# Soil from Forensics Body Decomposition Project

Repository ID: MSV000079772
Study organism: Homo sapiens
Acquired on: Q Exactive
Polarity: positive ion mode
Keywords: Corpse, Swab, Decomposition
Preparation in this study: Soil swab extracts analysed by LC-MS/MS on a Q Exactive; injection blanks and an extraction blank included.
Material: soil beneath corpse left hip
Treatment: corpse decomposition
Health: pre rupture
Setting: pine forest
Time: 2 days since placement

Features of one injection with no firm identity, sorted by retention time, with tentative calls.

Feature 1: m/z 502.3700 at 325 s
**MAIN PEAKS (>25%)** 89.0602	121.0649 [C8H9O+]	133.0859	165.0910 [C10H13O2+]	291.2316	359.2059 [C18H31O7+ (loss of C9H21N)]	485.3476 [C27H49O7+ (loss of NH3)]
**OTHER PEAKS (<25%)** 85.1017 [C6H13+]	93.0703 [C7H9+]	95.0859 [C7H11+]	107.0858 [C8H11+]	121.1013 [C9H13+]	135.1169 [C10H15+]	147.0804 [C10H11O+]	149.0960 [C10H13O+]	177.1121	209.1167 [C12H17O3+]	247.2054 [C17H27O+]
Interpretation: [M+NH4]+ of C27H48O7; a weak lead is CCCCCCCCCc1ccc(OCCOCCOCCOCCOCCOCCO)cc1 or something close to it. (p = 0.51).
Ranked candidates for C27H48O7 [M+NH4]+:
CCCCCCC(C)(C)c1ccc(OCCOCCOCCOCCOCCOCCO)cc1: 0.21
CCCCCCCCCc1ccc(OCCOCCOCCOCCOCCOCCO)cc1: 0.14
something else: 0.65

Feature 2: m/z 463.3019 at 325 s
**MAIN PEAKS (>25%)** 463.3024 [precursor]
**OTHER PEAKS (<25%)** 81.0705 [C6H9+]	93.0703 [C7H9+]	95.0859 [C7H11+]	105.0703 [C8H9+]	107.0858 [C8H11+]	109.1015 [C8H13+]	121.1012 [C9H13+]	133.1013 [C10H13+]	135.1185	145.1031	147.1169 [C11H15+]	159.1190	173.0211	179.0703 [C10H11O3+]	337.1689	385.2920	419.2950
Interpretation: Composition C25H44NaO6+; not identified further. Another ion of the same compound would help confirm this. (p = 0.97)

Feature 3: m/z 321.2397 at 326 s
**MAIN PEAKS (>25%)** 304.1276	321.2399 [precursor]
**OTHER PEAKS (<25%)** 81.0704 [C6H9+]	93.0703 [C7H9+]	95.0859 [C7H11+]	107.0858 [C8H11+]	109.1014 [C8H13+]	121.1013 [C9H13+]	123.1169 [C9H15+ (loss of C9H19NaO3)]	135.1185	147.1167 [C11H15+ (loss of C7H19NaO3)]	149.1324 [C11H17+ (loss of C7H17NaO3)]	151.0984	161.1324 [C12H17+ (loss of C6H17NaO3)]	163.1480 [C12H19+ (loss of C6H15NaO3)]	257.2300	275.2409	305.1310
Interpretation: Likely formula C18H34O3 ([M+Na]+, ion C18H34NaO3+). (p = 0.71)

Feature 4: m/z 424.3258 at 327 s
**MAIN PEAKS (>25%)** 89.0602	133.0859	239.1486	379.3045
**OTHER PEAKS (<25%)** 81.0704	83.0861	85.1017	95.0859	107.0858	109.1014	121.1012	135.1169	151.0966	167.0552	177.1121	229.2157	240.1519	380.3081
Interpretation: Precursor loses CH3NO to 379.3045. Formula candidates: C21H46NO7+ (score 0.67, explains 90%). The first would be C21H42O7 as [M+NH4]+. Assuming C21H46NO7+: fragment formulas: 379.3045 C20H43O6+, 239.1486 C10H23O6+, 229.2157 C14H29O2+, 177.1121 C8H17O4+, 167.0552 C5H11O6+, 151.0966 C6H15O4+, 135.1169 C10H15+, 133.0859 C6H13O3+, 121.1012 C9H13+, 109.1014 C8H13+, 107.0858 C8H11+, 95.0859 C7H11+, 89.0602 C4H9O2+, 85.1017 C6H13+, 83.0861 C6H11+, 81.0704 C6H9+. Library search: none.

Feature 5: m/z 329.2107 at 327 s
**MAIN PEAKS (>25%)** 187.1116 [C13H15O+ (loss of C8H14O2)]
**OTHER PEAKS (<25%)** 81.0704	95.0859	109.1013	121.1012	171.0802 [C12H11O+ (loss of C9H18O2)]	188.1149	199.1115 [C14H15O+ (loss of C7H14O2)]	203.1064	213.1271 [C15H17O+ (loss of C6H12O2)]	227.1427 [C16H19O+ (loss of C5H10O2)]	267.1738	269.1895 [C19H25O+ (loss of C2H4O2)]	270.1931	271.2051	285.1844	314.0777	329.2101 [precursor]
Interpretation: [M+H]+ of C21H28O3; a weak lead is methyl 7-oxodehydroabietate, COC(=O)C1(C)CCCC2(C)c3ccc(C(C)C)cc3C(=O)CC12 or something close to it. (p = 0.50).
Ranked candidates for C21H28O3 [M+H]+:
methyl 7-oxodehydroabietate, COC(=O)C1(C)CCCC2(C)c3ccc(C(C)C)cc3C(=O)CC12: 0.36
COC(=O)C1(C)CCCC2(C)c3cc(O)c(C(C)C)cc3C=CC12: 0.06
C=C(C)c1cc(O)cc2c1CCC1C(C)(C(=O)OC)CCCC21C: 0.05
something else: 0.53

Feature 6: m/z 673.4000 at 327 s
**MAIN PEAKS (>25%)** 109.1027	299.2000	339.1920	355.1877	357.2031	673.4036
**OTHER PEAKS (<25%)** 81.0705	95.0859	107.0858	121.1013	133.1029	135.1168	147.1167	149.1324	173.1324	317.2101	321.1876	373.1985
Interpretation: Fragments with one fitting formula: 173.1324 C13H17+, 149.1324 C11H17+, 147.1167 C11H15+, 135.1168 C10H15+, 121.1013 C9H13+, 107.0858 C8H11+, 95.0859 C7H11+, 81.0705 C6H9+. No formula scored well. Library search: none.

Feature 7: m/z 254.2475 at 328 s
**MAIN PEAKS (>25%)** 81.0704 [C6H9+ (loss of C10H23NO)]	83.0861 [C6H11+ (loss of C10H21NO)]	95.0859 [C7H11+ (loss of C9H21NO)]	97.1015 [C7H13+ (loss of C9H19NO)]	109.1014 [C8H13+ (loss of C8H19NO)]	121.1013 [C9H13+ (loss of C7H19NO)]	135.1168 [C10H15+ (loss of C6H17NO)]	144.1746 [C9H22N+ (loss of C7H10O)]	147.1167	173.1324	219.2104 [C16H27+ (loss of H2O + NH3)]	237.2209 [C16H29O+ (loss of NH3)]	254.2475 [precursor]
**OTHER PEAKS (<25%)** 100.0760 [C5H10NO+ (loss of C11H22)]	114.0916 [C6H12NO+ (loss of C10H20)]	123.1169 [C9H15+ (loss of C7H17NO)]	149.1323	185.1324
Interpretation: Likely formula C16H31NO ([M+H]+, ion C16H32NO+). (p = 0.72)

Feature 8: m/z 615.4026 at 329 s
**MAIN PEAKS (>25%)** 89.0602	107.0858 [C8H11+]	109.1014 [C8H13+]	121.1013 [C9H13+]	131.0855 [C10H11+]	133.1028	145.1010 [C11H13+]	171.1166 [C13H15+]	173.1323 [C13H17+]	211.1478 [C16H19+]	251.1792 [C19H23+]	253.1947 [C19H25+]	255.2104 [C19H27+]	297.1843 [C20H25O2+]	299.2000 [C20H27O2+]	301.2153 [C20H29O2+]	315.1940	317.2104 [C20H29O3+]
Interpretation: Ion formula probably C40H55O5+. Another ion of the same compound would help confirm this. (p = 0.75)

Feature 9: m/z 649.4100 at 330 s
**MAIN PEAKS (>25%)** 109.1014 [C8H13+]	121.1012 [C9H13+]	133.1011 [C10H13+]	147.1167 [C11H15+]	171.1190	173.1323 [C13H17+]	253.1948 [C19H25+]	255.2103 [C19H27+]	269.1898 [C19H25O+]	271.2050 [C19H27O+]	297.1843 [C20H25O2+]	299.2001 [C20H27O2+]	301.2156 [C20H29O2+]	315.1950 [C20H27O3+]	317.2101 [C20H29O3+]	331.1897 [C20H27O4+]	333.2051 [C20H29O4+]	649.4197
Interpretation: [M+H]+ of C40H56O7; a weak lead is Eucalyptolic acid, COc1cc(C=CC(=O)OC2C(O)CC3(C)C(CCC4(C)C3CC=C3C5CC(C)(C)CCC5(C(=O)O)CCC34C)C2(C)C)ccc1O or something close to it. This scan alone may not settle the call. (p = 0.51)

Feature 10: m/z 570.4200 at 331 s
**MAIN PEAKS (>25%)** 85.1017 [C6H13+]	89.0602 [C4H9O2+]	133.0860 [C6H13O3+]	209.0478
**OTHER PEAKS (<25%)** 81.0704 [C6H9+]	95.0859 [C7H11+]	107.0858 [C8H11+]	109.1014 [C8H13+]	119.0857 [C9H11+]	121.1013 [C9H13+]	133.1008 [C10H13+]	145.1010 [C11H13+]	147.1167 [C11H15+]	177.1123 [C8H17O4+]	203.1792 [C15H23+]	210.0481	293.1414	570.4224 [precursor]
Interpretation: Ion formula probably C28H60NO10+. (p = 0.60)

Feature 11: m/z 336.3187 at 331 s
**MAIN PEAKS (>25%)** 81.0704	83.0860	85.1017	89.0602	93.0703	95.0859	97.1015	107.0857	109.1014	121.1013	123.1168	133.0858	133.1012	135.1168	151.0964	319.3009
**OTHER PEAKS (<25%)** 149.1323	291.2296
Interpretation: Fragments with one fitting formula: 135.1168 C10H15+, 133.1012 C10H13+, 123.1168 C9H15+, 121.1013 C9H13+, 109.1014 C8H13+, 107.0857 C8H11+, 97.1015 C7H13+, 95.0859 C7H11+, 93.0703 C7H9+, 89.0602 C4H9O2+, 85.1017 C6H13+, 83.0860 C6H11+, 81.0704 C6H9+. No formula scored well. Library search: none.

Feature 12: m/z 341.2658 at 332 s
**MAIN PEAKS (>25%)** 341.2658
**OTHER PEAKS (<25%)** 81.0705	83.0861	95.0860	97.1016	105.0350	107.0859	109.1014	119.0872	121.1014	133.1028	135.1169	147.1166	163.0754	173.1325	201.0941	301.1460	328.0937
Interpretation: Ion formula probably C18H38NaO4+. Another ion of the same compound would help confirm this.

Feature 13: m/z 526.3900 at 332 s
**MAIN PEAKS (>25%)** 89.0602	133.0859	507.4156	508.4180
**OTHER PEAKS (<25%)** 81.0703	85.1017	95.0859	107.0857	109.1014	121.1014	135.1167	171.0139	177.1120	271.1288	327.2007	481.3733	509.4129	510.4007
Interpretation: Fragments with one fitting formula: 135.1167 C10H15+, 121.1014 C9H13+, 109.1014 C8H13+, 107.0857 C8H11+, 95.0859 C7H11+, 89.0602 C4H9O2+, 85.1017 C6H13+, 81.0703 C6H9+. No formula scored well. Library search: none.

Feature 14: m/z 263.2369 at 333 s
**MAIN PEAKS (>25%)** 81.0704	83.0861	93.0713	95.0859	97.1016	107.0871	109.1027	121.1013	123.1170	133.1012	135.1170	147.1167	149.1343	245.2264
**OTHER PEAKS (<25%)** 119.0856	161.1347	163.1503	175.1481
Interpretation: Precursor loses H2O to 245.2264. Fragments with one fitting formula: 147.1167 C11H15+, 135.1170 C10H15+, 133.1012 C10H13+, 123.1170 C9H15+, 121.1013 C9H13+, 119.0856 C9H11+, 97.1016 C7H13+, 95.0859 C7H11+, 83.0861 C6H11+, 81.0704 C6H9+. No formula scored well. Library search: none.

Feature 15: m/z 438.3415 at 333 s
**MAIN PEAKS (>25%)** 89.0602 [C4H9O2+]	133.0859 [C6H13O3+]	239.1486 [C10H23O6+ (loss of C12H25NO)]	393.3205 [C21H45O6+ (loss of CH3NO)]
**OTHER PEAKS (<25%)** 83.0860	85.1017 [C6H13+]	90.0635	95.0859 [C7H11+]	97.1015 [C7H13+]	99.1172	134.0892	151.0964 [C6H15O4+]	177.1121 [C8H17O4+]	195.1226	240.1522	243.2317 [C15H31O2+ (loss of C7H17NO5)]	394.3242	438.3416 [precursor]
Interpretation: Ion formula probably C22H48NO7+. The call may need more than this one scan. (p = 0.55).
Ranked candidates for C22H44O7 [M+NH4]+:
CCCCCCCCCCCC(=O)OCCOCCOCCOCCOCCO: 0.21
something else: 0.79

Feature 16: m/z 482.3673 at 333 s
**MAIN PEAKS (>25%)** 89.0602 [C4H9O2+]	133.0860 [C6H13O3+]	283.1747 [C12H27O7+ (loss of C12H25NO)]
**OTHER PEAKS (<25%)** 81.0704 [C6H9+]	85.1017 [C6H13+]	90.0634	93.0703 [C7H9+]	95.0860 [C7H11+]	107.0858 [C8H11+]	109.1014 [C8H13+]	121.1012 [C9H13+]	135.1167 [C10H15+]	177.1120 [C8H17O4+]	243.2318 [C15H31O2+]	284.1785	437.3475 [C23H49O7+ (loss of CH3NO)]	438.3506	482.3737 [precursor]
Interpretation: Likely formula C24H48O8 ([M+NH4]+, ion C24H52NO8+). Class: Carboxylic acids and derivatives. (p = 0.83)

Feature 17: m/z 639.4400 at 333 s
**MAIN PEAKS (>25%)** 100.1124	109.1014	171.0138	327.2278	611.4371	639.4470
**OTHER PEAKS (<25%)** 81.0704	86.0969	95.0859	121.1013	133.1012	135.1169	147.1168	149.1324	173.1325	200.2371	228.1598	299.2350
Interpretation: Fragments with one fitting formula: 173.1325 C13H17+, 149.1324 C11H17+, 147.1168 C11H15+, 135.1169 C10H15+, 133.1012 C10H13+, 121.1013 C9H13+, 109.1014 C8H13+, 100.1124 C6H14N+, 95.0859 C7H11+, 86.0969 C5H12N+, 81.0704 C6H9+. No formula scored well. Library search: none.

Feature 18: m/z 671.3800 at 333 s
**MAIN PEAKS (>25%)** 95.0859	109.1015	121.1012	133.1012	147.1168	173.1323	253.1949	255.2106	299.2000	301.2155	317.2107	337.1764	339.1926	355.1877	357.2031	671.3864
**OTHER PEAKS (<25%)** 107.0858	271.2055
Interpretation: Fragments with one fitting formula: 173.1323 C13H17+, 147.1168 C11H15+, 133.1012 C10H13+, 121.1012 C9H13+, 109.1015 C8H13+, 107.0858 C8H11+, 95.0859 C7H11+. No formula scored well. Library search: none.

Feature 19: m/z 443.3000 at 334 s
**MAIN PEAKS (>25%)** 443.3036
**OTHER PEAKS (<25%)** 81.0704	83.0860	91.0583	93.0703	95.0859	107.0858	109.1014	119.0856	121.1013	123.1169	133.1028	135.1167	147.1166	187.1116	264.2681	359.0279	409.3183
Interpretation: Fragments with one fitting formula: 147.1166 C11H15+, 135.1167 C10H15+, 123.1169 C9H15+, 121.1013 C9H13+, 119.0856 C9H11+, 109.1014 C8H13+, 107.0858 C8H11+, 95.0859 C7H11+, 93.0703 C7H9+, 83.0860 C6H11+, 81.0704 C6H9+. No formula scored well. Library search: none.

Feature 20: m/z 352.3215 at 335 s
**MAIN PEAKS (>25%)** 81.0704 [C6H9+]	83.0861 [C6H11+]	95.0859 [C7H11+]	109.1014 [C8H13+]	123.1169 [C9H15+]	335.2942 [C22H39O2+ (loss of NH3)]	336.2975	352.3211 [precursor]
**OTHER PEAKS (<25%)** 89.0602	93.0703 [C7H9+]	97.1016 [C7H13+]	107.0858 [C8H11+]	121.1012 [C9H13+]	135.1169 [C10H15+]	137.1324 [C10H17+]	149.1323 [C11H17+]	161.1323 [C12H17+ (loss of C10H25NO2)]	317.2834 [C22H37O+ (loss of H2O + NH3)]
Interpretation: A weak lead: FA 22:3, C22H38O2, [M+NH4]+. (p = 0.55)

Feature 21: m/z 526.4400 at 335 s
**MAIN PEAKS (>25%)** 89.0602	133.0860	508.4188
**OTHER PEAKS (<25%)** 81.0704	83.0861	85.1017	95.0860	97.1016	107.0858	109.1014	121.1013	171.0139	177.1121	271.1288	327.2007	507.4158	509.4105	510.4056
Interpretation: Fragments with one fitting formula: 133.0860 C6H13O3+, 121.1013 C9H13+, 109.1014 C8H13+, 107.0858 C8H11+, 97.1016 C7H13+, 95.0860 C7H11+, 89.0602 C4H9O2+, 85.1017 C6H13+, 83.0861 C6H11+, 81.0704 C6H9+. No formula scored well. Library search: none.

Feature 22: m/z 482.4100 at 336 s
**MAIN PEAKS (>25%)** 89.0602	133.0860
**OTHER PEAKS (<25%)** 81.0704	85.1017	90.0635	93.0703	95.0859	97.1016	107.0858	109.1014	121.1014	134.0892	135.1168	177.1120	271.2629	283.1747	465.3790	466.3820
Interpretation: Fragments with one fitting formula: 133.0860 C6H13O3+, 121.1014 C9H13+, 109.1014 C8H13+, 107.0858 C8H11+, 95.0859 C7H11+, 89.0602 C4H9O2+, 85.1017 C6H13+, 81.0704 C6H9+. No formula scored well. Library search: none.

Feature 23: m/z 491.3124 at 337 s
**MAIN PEAKS (>25%)** 491.3129 [precursor]
**OTHER PEAKS (<25%)** 81.0704 [C6H9+]	93.0703 [C7H9+]	95.0860 [C7H11+]	107.0858 [C8H11+]	109.1014 [C8H13+]	121.1013 [C9H13+]	123.1185	133.1012 [C10H13+]	135.1168 [C10H15+]	147.1169 [C11H15+]	193.1199 [C10H18NaO2+]	321.1815 [C20H26NaO2+ (loss of C10H18O2)]	322.1847	337.1769 [C20H26NaO3+ (loss of C10H18O)]	339.1987	355.1874 [C20H28NaO4+ (loss of C10H16)]	447.3346
Interpretation: Ion formula probably C30H44NaO4+. This scan alone may not settle the call. (p = 0.69)

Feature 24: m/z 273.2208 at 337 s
**MAIN PEAKS (>25%)** 273.2209 [precursor]
**OTHER PEAKS (<25%)** 81.0704 [C6H9+ (loss of C13H20O)]	95.0859 [C7H11+ (loss of C12H18O)]	107.0495 [C7H7O+ (loss of C12H22)]	107.0857 [C8H11+ (loss of C11H18O)]	109.1014 [C8H13+ (loss of C11H16O)]	119.0856 [C9H11+ (loss of C10H18O)]	121.1012 [C9H13+ (loss of C10H16O)]	133.1011 [C10H13+ (loss of C9H16O)]	147.0803 [C10H11O+ (loss of C9H18)]	147.1168 [C11H15+ (loss of C8H14O)]	159.1166 [C12H15+ (loss of C7H14O)]	177.1636 [C13H21+ (loss of C6H8O)]	203.1429 [C14H19O+ (loss of C5H10)]	204.1464	217.1590 [C15H21O+ (loss of C4H8)]	229.1587 [C16H21O+ (loss of C3H8)]	255.2142
Interpretation: Likely formula C19H28O ([M+H]+, ion C19H29O+). (p = 0.87)

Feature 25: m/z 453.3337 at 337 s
**MAIN PEAKS (>25%)** 133.1012 [C10H13+]	153.1273 [C10H17O+]	173.1324 [C13H17+]	255.2104 [C19H27+ (loss of C11H18O3)]
**OTHER PEAKS (<25%)** 81.0704 [C6H9+]	95.0859 [C7H11+]	109.1014 [C8H13+]	121.1013 [C9H13+]	131.0855 [C10H11+]	135.1168 [C10H15+]	147.1167 [C11H15+]	159.1167 [C12H15+]	174.1358	185.1324 [C14H17+]	407.3306 [C29H43O+ (loss of CH2O2)]	435.3259 [C30H43O2+ (loss of H2O)]	437.3386	438.3395
Interpretation: Likely formula C30H44O3 ([M+H]+, ion C30H45O3+). (p = 0.86)
